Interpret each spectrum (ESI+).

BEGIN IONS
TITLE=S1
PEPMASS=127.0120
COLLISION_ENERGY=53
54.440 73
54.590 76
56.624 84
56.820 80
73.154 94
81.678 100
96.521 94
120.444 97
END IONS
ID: Best ion formula, uncertain: C7H6Cl+. What was isolated is the M+2 isotope of that ion. Eluted at 19.2 min.

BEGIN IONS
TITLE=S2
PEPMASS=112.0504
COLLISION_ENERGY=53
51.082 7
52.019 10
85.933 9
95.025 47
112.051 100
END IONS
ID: [M+H]+ of C4H5N3O; a weak lead is Cytosine, N=c1ccnc(O)[nH]1 or something close to it. Eluted at 12.6 min.
Peaks:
- 112.051 = precursor
- 95.025 = C4H3N2O+ (loss of NH3)
- 52.019 = C3H2N+ (loss of CH4N2O)
Candidates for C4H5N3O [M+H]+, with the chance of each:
- Cytosine, N=c1ccnc(O)[nH]1: 47%
- not listed: 53%

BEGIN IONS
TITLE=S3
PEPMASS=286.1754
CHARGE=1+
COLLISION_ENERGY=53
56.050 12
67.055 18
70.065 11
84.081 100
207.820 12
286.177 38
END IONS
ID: Tentative formulas, best first: C13H24N3O4+, score 0.86. If right, neutral C13H23N3O4, [M+H]+. If C13H24N3O4+: fragments: 84.081 C5H10N+, 70.065 C4H8N+, 67.055 C5H7+, 56.050 C3H6N+. Eluted at 15.7 min.

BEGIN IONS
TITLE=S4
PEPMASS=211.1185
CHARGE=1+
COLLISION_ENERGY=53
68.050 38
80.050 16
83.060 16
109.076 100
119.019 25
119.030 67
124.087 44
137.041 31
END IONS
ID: Not annotated. Eluted at 15.1 min.

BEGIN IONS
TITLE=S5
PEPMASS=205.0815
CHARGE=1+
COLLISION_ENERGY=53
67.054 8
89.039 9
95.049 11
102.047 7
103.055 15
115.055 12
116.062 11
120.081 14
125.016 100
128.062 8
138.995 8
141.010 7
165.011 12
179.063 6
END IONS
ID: Composition C7H13N2O5+; not identified further. This scan alone may not settle the call. Much of the strong signal is not assigned to this ion. Eluted at 12.7 min.

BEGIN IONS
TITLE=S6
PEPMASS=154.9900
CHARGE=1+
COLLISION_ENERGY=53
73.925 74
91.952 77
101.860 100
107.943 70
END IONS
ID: Reads as inorganic or metal-containing ion. Eluted at 12.4 min.

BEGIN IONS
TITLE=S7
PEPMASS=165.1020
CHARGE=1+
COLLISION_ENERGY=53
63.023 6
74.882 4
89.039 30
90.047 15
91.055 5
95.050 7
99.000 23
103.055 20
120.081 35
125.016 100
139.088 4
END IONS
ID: Likely formula C9H12N2O ([M+H]+, ion C9H13N2O+). Much of the strong signal is not assigned to this ion. The spectrum may be mixed. Eluted at 12.5 min.

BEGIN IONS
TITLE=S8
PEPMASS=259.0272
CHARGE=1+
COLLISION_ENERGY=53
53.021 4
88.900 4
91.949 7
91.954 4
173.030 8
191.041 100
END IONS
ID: Best ion formula, uncertain: C13H13ClKO+. This ion alone may not settle the call. Much of the strong signal is not assigned to this ion. Eluted at 11.9 min.

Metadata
Source: Rattus norvegicus
Mass spectrometer: Thermo Q Exactive Orbitrap
Study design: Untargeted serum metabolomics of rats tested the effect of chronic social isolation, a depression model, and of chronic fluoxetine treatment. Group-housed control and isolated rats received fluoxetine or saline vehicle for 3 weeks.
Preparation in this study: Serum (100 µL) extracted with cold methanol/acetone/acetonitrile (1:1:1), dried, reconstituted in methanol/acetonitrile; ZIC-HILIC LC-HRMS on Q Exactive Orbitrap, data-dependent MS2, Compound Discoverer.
Sample metadata: health: chronic social isolation (depression model); treatment: vehicle (saline); time: 3 weeks treatment; material: serum
Data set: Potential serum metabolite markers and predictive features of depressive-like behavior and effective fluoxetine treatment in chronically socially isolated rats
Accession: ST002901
